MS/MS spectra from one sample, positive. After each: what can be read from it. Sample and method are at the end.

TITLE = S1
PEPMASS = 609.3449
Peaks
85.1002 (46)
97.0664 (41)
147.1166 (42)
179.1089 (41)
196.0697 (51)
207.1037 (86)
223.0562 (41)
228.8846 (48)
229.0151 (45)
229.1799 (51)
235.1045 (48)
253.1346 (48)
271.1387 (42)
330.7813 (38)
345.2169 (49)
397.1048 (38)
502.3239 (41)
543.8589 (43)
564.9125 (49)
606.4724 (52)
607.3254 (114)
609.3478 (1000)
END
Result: Unknown. Elutes at 11.2 min.

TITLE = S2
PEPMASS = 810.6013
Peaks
125.0003 (44) "C2H6O4P+"
184.0742 (1000) "C5H15NO4P+"
185.0787 (44)
264.2682 (158)
791.6501 (46)
806.5722 (70)
807.5746 (61)
808.5849 (126)
810.6009 (172) "precursor"
END
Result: Ion C46H85NO8P+, likely [M+H]+ of C46H84NO8P; structure open. Class: Glycerophospholipids. This scan alone may not settle the call. Confidence 0.88. Elutes at 12.1 min.

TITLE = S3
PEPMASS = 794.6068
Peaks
125.0017 (60)
184.0736 (1000) "C5H15NO4P+"
185.0779 (121)
794.6006 (186)
END
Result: Ion C46H85NO7P+, likely [M+H]+ of C46H84NO7P; structure open. Confidence 0.80. Elutes at 11.9 min.

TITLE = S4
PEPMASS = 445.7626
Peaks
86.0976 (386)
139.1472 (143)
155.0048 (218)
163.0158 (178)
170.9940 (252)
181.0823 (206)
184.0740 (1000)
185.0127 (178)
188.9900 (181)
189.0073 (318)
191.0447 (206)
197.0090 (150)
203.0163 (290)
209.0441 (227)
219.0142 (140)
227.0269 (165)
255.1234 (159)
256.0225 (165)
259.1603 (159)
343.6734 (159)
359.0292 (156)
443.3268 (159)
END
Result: No confident match or formula. Elutes at 12.1 min.

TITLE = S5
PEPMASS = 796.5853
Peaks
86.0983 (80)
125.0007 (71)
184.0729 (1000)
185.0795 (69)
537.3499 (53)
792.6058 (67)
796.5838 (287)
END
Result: Composition C45H83NO8P+; not identified further. Elutes at 11.2 min.

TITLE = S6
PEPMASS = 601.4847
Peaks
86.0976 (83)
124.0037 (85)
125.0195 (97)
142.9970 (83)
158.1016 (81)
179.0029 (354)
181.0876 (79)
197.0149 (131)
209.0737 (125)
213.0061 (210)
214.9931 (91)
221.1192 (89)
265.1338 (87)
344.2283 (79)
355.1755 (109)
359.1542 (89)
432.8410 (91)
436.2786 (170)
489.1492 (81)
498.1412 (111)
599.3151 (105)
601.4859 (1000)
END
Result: No annotation. Elutes at 11.5 min.

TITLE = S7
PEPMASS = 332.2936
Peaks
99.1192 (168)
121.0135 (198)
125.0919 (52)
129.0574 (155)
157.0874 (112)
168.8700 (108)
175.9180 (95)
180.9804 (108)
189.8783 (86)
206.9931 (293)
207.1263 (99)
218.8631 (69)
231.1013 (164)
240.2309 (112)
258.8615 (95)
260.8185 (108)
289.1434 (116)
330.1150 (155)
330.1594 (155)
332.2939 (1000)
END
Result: Tentative composition C20H39NNaO+. Another ion of the same compound would help confirm this. Elutes at 11.1 min.

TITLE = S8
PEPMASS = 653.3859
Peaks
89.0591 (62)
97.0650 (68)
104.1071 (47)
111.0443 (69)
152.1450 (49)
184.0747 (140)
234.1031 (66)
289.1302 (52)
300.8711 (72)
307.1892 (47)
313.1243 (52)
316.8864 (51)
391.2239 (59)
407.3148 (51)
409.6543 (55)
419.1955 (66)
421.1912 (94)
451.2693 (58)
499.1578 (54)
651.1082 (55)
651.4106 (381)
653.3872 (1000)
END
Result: No confident match or formula. Elutes at 11.9 min.

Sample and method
Organism: Mus musculus
Instrument: maXis 4G
Study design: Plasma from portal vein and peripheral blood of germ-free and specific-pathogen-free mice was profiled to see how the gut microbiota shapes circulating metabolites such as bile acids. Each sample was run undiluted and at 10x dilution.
Preparation in this study: Plasma extracted with 100% methanol, lyophilized, resuspended in 50:50 methanol:water; undiluted and 10x dilution injected; LC-MS/MS on maXis 4G qTOF.
Extract: methanol
Setting: specific-pathogen-free
Material: peripheral blood plasma
Dose: 10x dilution
Study: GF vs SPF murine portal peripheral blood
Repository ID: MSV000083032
